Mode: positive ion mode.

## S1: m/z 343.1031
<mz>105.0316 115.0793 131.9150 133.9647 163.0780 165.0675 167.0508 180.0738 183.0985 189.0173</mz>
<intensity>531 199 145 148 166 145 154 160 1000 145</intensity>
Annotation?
Tentative composition C15H19O9+. The call may need more than this one scan. Some main peaks are unassigned, so the spectrum may be mixed. Retention time: 1.0 min.

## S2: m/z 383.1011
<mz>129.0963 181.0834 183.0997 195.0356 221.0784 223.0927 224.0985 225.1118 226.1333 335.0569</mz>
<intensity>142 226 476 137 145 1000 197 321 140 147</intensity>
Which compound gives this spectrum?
Formula candidates: C15H19N4O6S+ 0.09. Retention time: 1.7 min.

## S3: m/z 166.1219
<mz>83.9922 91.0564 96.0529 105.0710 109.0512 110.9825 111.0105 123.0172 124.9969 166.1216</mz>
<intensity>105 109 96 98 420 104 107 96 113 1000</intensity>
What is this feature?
Tentative composition C10H16NO+. Retention time: 3.0 min.

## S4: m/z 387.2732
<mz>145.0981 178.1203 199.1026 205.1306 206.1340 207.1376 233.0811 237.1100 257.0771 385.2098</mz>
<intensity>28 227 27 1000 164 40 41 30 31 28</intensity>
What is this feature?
Tentative composition C20H36N4NaO2+. A better scan would help confirm this. Confidence 0.76. Retention time: 3.6 min.
Fragment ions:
- 178.1203 = C9H17NNaO+
- 205.1306 = C10H18N2NaO+

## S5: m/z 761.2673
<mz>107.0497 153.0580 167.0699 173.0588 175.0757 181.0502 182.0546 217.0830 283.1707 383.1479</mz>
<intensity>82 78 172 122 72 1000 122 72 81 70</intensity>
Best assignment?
Likely formula C37H44O17 ([M+H]+, ion C37H45O17+). A better scan would help confirm this. Confidence 0.87. Retention time: 3.7 min.
Fragment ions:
- 107.0497 = C7H7O+
- 167.0699 = C9H11O3+
- 173.0588 = C11H9O2+
- 175.0757 = C11H11O2+
- 181.0502 = C9H9O4+
- 283.1707 = C19H23O2+
- 383.1479 = C22H23O6+
Structure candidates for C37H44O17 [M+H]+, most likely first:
- COc1cc(C(=O)OCC2OC(Oc3c(OC)cc(C4OCC5C(c6cc(OC)c(O)c(OC)c6)OCC45)cc3OC)C(O)C(O)C2O)cc(OC)c1O (in silico) (0.16)
- none of these (0.84)

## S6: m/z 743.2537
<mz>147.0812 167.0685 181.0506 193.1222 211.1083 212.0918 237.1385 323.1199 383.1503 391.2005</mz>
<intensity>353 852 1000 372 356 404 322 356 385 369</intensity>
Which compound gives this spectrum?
No confident match or formula. Retention time: 3.8 min.

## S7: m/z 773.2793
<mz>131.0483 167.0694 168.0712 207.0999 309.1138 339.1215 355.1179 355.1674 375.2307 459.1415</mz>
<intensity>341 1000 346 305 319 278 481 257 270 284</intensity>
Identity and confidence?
Unknown. Retention time: 4.1 min.

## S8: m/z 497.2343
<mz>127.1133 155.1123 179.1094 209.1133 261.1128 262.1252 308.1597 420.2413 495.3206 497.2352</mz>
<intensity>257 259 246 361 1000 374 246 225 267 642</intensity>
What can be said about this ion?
Unassigned. Retention time: 4.3 min.

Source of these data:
Study organism: Homo sapiens
Acquired on: maXis
Preparation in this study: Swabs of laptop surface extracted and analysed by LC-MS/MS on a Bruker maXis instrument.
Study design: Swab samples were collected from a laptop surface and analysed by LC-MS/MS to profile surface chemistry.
Sample metadata: setting: laptop surface; material: laptop surface swab
Data set: laptop v3
Tags: Laptop
